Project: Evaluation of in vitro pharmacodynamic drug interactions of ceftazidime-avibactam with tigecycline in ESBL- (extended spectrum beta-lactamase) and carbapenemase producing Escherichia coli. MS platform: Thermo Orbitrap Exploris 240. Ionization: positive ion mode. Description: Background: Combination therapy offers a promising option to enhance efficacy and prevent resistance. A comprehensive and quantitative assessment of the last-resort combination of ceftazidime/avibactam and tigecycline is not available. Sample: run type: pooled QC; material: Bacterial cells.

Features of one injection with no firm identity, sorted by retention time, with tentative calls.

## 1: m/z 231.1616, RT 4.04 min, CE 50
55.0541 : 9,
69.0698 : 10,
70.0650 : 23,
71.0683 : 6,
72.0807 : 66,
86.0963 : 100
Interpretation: Ion formula probably C13H19N4+. Estimated probability 0.76. The spectrum may be mixed.
Peaks:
  86.0963: C5H12N+
  72.0807: C4H10N+
  70.0650: C4H8N+
  69.0698: C5H9+
  55.0541: C4H7+

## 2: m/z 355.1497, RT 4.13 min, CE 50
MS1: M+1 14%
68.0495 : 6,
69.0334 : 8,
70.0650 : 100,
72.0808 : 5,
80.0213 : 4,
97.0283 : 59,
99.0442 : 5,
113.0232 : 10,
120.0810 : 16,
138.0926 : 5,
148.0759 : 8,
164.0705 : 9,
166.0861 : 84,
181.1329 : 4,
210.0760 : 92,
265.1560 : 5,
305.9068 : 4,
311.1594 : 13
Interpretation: Likely formula C16H22N2O7 ([M+H]+, ion C16H23N2O7+). Class: Carboxylic acids and derivatives. Estimated probability 0.89.
Peaks:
  311.1594: C15H23N2O5+ (CO2 lost)
  210.0760: C10H12NO4+
  181.1329: C10H17N2O+
  166.0861: C9H12NO2+
  164.0705: C9H10NO2+
  148.0759: C9H10NO+
  120.0810: C8H10N+
  113.0232: C5H5O3+
  99.0442: C5H7O2+
  97.0283: C5H5O2+
  72.0808: C4H10N+
  70.0650: C4H8N+
  69.0334: C4H5O+
  68.0495: C4H6N+

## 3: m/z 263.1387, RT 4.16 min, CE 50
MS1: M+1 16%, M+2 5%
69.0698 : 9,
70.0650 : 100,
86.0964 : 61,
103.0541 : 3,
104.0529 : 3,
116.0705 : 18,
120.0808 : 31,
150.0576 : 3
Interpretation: Ion formula probably C14H19N2O3+. This scan alone may not settle the call. Estimated probability 0.79.
Peaks:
  120.0808: C8H10N+
  116.0705: C5H10NO2+
  86.0964: C5H12N+
  70.0650: C4H8N+
  69.0698: C5H9+

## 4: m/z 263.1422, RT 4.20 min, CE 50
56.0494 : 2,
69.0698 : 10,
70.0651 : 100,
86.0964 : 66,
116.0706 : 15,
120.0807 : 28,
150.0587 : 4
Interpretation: Likely formula C11H22N2O3S ([M+H]+, ion C11H23N2O3S+). Class: Carboxylic acids and derivatives. Estimated probability 0.93. The spectrum may be mixed.
Chance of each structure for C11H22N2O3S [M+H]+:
  Leu-met, CSCCC(NC(=O)C(N)CC(C)C)C(=O)O, p=17%
  H-Ile-Met-OH, CCC(C)C(N)C(=O)NC(CCSC)C(=O)O, p=7%
  something else, p=76%
Peaks:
  120.0807: C8H10N+
  116.0706: C5H10NO2+
  86.0964: C5H12N+
  70.0651: C4H8N+
  69.0698: C5H9+

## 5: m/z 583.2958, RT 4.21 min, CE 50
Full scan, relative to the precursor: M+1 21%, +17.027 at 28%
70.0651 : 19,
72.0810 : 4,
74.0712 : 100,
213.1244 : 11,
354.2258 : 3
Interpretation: By mass alone: 74.0712 C2H8N3+, 70.0651 C4H8N+. Possible markers: 70.0651 (proline immonium). No formula scored well. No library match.

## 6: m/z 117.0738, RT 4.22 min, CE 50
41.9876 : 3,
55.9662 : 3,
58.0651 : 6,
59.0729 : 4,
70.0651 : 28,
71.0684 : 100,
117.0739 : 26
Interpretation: Ion formula C5H10NO2+; adduct and structure open. The selected precursor is its M+1 isotope peak.

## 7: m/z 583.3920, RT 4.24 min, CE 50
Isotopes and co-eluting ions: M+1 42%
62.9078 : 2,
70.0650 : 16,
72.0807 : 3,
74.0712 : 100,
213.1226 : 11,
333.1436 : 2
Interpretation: By mass alone: 74.0712 C2H8N3+, 70.0650 C4H8N+. Possible markers: 70.0650 (proline immonium). No formula scored well. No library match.

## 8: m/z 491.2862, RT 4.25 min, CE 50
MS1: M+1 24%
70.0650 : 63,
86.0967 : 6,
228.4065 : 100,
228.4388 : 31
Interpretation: Ion formula C25H39N4O6+; adduct and structure open. This scan alone may not settle the call. Some main peaks are unassigned, so the spectrum may be mixed.

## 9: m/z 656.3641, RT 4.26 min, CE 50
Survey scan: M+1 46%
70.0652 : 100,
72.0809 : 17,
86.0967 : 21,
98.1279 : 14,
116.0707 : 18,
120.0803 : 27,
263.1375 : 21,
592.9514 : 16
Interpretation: By mass alone: 120.0803 C8H10N+, 116.0707 C5H10NO2+, 86.0967 C5H12N+, 72.0809 C4H10N+, 70.0652 C4H8N+. Possible markers: 120.0803 (phenylalanine immonium), 86.0967 (leucine or isoleucine immonium), 70.0652 (proline immonium). No formula scored well. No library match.

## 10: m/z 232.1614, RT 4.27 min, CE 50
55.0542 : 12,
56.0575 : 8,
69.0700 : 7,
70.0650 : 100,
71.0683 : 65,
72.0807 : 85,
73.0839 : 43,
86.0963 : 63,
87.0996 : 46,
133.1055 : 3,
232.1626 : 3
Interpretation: No formula scored well. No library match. The spectrum may be mixed.

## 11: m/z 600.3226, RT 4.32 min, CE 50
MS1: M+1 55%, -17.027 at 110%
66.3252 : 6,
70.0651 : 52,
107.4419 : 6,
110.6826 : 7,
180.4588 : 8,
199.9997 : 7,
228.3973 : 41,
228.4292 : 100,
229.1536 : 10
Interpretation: Ion formula probably C27H46N5O10+. This scan alone may not settle the call. Some main peaks are unassigned, so the spectrum may be mixed.

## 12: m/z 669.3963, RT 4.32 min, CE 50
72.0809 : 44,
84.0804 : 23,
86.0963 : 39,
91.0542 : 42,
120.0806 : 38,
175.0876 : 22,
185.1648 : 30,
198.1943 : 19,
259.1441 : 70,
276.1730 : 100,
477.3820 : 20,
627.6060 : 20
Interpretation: Ion formula probably C35H53N6O7+. Estimated probability 0.61.
Peaks:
  259.1441: C15H19N2O2+
  185.1648: C10H21N2O+
  120.0806: C8H10N+
  91.0542: C7H7+
  86.0963: C5H12N+
  84.0804: C5H10N+
  72.0809: C4H10N+

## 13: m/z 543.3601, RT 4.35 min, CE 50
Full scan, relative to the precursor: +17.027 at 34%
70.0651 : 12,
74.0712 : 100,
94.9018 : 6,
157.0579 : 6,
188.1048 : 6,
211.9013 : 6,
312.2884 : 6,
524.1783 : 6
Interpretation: By mass alone: 74.0712 C2H8N3+, 70.0651 C4H8N+. No formula scored well. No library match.

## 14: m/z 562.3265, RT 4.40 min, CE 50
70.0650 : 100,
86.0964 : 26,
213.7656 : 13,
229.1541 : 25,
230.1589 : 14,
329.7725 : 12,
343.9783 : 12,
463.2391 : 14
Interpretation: By mass alone: 86.0964 C5H12N+, 70.0650 C4H8N+. Possible markers: 86.0964 (leucine or isoleucine immonium), 70.0650 (proline immonium). No formula scored well. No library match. The spectrum may be mixed.

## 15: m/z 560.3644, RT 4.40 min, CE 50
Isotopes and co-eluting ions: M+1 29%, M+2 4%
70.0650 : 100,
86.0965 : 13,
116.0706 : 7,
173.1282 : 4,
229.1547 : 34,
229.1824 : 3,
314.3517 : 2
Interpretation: By mass alone: 116.0706 C5H10NO2+, 86.0965 C5H12N+, 70.0650 C4H8N+. Possible markers: 70.0650 (proline immonium). No formula scored well. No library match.
